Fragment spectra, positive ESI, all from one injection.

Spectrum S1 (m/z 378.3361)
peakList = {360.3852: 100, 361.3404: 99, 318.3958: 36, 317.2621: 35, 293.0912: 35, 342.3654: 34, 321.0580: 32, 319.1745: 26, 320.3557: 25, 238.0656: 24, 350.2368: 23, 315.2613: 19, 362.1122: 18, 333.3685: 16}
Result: Ion formula probably C22H45NNaO2+. Another ion of the same compound would help confirm this. Some main peaks are unassigned, so the spectrum may be mixed. Eluted at 26.2 min.

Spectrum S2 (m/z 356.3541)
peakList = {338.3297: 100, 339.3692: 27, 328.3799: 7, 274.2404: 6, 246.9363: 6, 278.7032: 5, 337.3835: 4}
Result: Ion formula C22H46NO2+; adduct and structure open. Some main peaks are unassigned, so the spectrum may be mixed. Eluted at 26.2 min.

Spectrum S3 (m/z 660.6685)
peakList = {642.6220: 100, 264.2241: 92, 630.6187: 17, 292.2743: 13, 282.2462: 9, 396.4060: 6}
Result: Ion formula probably C44H86NO2+. A better scan would help confirm this. Some main peaks are unassigned, so the spectrum may be mixed. Eluted at 26.2 min.

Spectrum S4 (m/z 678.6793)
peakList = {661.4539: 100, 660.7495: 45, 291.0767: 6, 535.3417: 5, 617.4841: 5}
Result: Ion formula probably C44H88NO3+. Some main peaks are unassigned, so the spectrum may be mixed. Eluted at 26.3 min.

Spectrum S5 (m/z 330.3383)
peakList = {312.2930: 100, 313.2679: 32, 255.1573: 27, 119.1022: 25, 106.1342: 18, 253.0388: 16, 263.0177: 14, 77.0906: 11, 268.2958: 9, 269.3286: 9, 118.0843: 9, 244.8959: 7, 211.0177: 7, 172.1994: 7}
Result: Ion formula probably C20H44NO2+. Some main peaks are unassigned, so the spectrum may be mixed. Eluted at 26.3 min.

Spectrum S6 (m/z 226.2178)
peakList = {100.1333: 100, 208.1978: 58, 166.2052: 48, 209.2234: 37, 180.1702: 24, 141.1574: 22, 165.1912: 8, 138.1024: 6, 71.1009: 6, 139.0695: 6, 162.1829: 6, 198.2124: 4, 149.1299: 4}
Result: Ion formula probably C14H28NO+. A better scan would help confirm this. Some main peaks are unassigned, so the spectrum may be mixed. Eluted at 26.3 min.

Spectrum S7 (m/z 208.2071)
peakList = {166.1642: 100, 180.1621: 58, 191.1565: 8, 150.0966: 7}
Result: Ion formula probably C14H26N+. Some main peaks are unassigned, so the spectrum may be mixed. Eluted at 26.5 min.

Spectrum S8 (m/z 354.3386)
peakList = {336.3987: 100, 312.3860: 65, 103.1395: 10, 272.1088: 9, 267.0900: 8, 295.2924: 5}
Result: Ion formula probably C22H44NO2+. Some main peaks are unassigned, so the spectrum may be mixed. Eluted at 26.5 min.

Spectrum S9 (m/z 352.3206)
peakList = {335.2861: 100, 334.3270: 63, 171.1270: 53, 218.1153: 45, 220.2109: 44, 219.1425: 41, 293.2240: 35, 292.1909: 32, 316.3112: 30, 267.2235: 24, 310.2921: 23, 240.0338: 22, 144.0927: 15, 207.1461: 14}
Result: Ion formula probably C20H43NNaO2+. Another ion of the same compound would help confirm this. Some main peaks are unassigned, so the spectrum may be mixed. Eluted at 26.5 min.

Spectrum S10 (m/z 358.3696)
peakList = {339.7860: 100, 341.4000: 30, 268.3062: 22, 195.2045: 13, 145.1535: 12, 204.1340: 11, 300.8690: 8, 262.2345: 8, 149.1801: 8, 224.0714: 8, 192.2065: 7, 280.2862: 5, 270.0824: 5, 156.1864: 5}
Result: Ion formula probably C22H48NO2+. Eluted at 26.6 min.

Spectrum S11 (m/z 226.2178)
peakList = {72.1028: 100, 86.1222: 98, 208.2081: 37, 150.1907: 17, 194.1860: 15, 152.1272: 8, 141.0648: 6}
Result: Ion formula probably C14H28NO+. A better scan would help confirm this. Some main peaks are unassigned, so the spectrum may be mixed. Eluted at 26.7 min.

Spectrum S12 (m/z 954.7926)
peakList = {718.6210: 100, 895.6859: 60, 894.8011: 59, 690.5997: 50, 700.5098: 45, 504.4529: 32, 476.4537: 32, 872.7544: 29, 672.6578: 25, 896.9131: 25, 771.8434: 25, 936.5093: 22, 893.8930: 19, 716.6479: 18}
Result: Ion formula probably C56H109NO8P+. Another ion of the same compound would help confirm this. Eluted at 26.7 min.

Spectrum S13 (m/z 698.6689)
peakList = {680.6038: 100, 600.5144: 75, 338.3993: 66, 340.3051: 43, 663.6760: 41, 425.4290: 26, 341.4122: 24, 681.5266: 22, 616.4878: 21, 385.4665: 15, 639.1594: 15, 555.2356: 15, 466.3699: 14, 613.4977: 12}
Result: Ion formula probably C43H88NO5+. Some main peaks are unassigned, so the spectrum may be mixed. Eluted at 26.7 min.

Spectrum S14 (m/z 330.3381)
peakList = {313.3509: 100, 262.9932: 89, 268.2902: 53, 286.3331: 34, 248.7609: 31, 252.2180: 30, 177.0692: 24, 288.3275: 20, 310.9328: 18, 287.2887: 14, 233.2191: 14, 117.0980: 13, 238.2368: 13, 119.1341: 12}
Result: Ion formula probably C20H44NO2+. Some main peaks are unassigned, so the spectrum may be mixed. Eluted at 26.7 min.

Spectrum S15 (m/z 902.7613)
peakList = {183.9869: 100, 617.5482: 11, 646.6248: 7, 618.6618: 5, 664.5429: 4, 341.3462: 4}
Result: Ion formula probably C52H105NO8P+. A better scan would help confirm this. Eluted at 26.8 min.

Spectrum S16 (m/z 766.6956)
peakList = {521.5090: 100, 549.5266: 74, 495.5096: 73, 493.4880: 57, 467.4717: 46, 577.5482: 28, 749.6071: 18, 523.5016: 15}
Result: Ion formula C47H92NO6+; adduct and structure open. A better scan would help confirm this. Eluted at 26.8 min.

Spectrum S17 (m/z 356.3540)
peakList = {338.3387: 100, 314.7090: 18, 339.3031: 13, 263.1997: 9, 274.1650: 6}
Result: Ion formula probably C22H46NO2+. Eluted at 26.8 min.

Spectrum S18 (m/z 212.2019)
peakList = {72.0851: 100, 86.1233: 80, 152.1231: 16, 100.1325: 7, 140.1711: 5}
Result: Ion formula probably C13H26NO+. A better scan would help confirm this. Some main peaks are unassigned, so the spectrum may be mixed. Eluted at 26.9 min.

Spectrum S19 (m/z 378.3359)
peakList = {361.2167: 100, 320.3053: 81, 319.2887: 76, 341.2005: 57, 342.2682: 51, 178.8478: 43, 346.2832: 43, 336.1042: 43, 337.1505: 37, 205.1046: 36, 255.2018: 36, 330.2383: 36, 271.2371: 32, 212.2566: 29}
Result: Ion formula C22H45NNaO2+; adduct and structure open. Another ion of the same compound would help confirm this. Some main peaks are unassigned, so the spectrum may be mixed. Eluted at 27.0 min.

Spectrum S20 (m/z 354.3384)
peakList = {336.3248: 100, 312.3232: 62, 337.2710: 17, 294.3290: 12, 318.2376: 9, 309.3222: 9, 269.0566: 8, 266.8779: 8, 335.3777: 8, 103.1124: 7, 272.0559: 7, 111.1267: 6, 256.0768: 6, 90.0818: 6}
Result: Ion formula probably C22H44NO2+. Eluted at 27.0 min.

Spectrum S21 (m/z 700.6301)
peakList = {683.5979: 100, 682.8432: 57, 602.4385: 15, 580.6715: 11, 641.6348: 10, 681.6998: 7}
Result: Ion formula probably C42H86NO4S+. A better scan would help confirm this. Eluted at 27.2 min.

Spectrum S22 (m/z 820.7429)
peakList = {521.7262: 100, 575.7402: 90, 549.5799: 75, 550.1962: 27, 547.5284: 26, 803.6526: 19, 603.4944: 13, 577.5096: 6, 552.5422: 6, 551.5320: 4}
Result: Ion formula probably C51H98NO6+. Eluted at 27.3 min.

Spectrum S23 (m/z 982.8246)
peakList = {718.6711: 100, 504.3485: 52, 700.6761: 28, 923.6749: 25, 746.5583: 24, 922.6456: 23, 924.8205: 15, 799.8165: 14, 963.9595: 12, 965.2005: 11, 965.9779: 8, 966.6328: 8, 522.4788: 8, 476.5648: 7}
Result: Ion formula probably C58H113NO8P+. Another ion of the same compound would help confirm this. Eluted at 27.3 min.

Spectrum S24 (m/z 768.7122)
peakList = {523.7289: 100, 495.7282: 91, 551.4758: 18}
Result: Ion formula probably C47H94NO6+. A better scan would help confirm this. Some main peaks are unassigned, so the spectrum may be mixed. Eluted at 27.3 min.

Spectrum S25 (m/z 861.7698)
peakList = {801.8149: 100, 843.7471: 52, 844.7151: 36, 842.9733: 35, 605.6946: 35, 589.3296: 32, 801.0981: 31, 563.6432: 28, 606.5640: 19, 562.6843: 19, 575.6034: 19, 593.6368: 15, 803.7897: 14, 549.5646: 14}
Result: Ion formula probably C53H101N2O6+. Another ion of the same compound would help confirm this. Eluted at 27.4 min.

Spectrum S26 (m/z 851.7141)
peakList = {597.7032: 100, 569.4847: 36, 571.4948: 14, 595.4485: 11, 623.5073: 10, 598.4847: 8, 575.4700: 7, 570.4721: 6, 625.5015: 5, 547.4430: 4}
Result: Ion formula C53H96NaO6+; adduct and structure open. A better scan would help confirm this. Some main peaks are unassigned, so the spectrum may be mixed. Eluted at 27.4 min.

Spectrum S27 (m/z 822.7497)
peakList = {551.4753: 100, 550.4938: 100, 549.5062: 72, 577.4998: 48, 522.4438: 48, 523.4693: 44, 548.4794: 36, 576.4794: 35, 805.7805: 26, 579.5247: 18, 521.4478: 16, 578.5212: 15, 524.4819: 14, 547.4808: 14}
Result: Ion formula probably C51H98NO6+. The selected precursor is its M+2 isotope peak. Eluted at 27.4 min.

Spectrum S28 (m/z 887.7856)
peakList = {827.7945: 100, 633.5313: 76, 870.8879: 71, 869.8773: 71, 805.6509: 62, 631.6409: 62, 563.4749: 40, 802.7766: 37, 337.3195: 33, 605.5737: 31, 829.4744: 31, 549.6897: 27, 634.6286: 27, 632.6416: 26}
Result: Ion formula probably C55H103N2O6+. Another ion of the same compound would help confirm this. Eluted at 27.4 min.

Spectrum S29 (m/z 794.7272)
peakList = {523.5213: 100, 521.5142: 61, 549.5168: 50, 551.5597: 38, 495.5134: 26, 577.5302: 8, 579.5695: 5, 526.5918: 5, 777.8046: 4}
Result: Ion formula probably C49H96NO6+. Eluted at 27.5 min.

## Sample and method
Organism: Homo sapiens
Instrument: LTQ Orbitrap Velos
Strain: HEK293T
Time: 48 h
Material: cells
Treatment: viral protein orf7a plasmid
Project: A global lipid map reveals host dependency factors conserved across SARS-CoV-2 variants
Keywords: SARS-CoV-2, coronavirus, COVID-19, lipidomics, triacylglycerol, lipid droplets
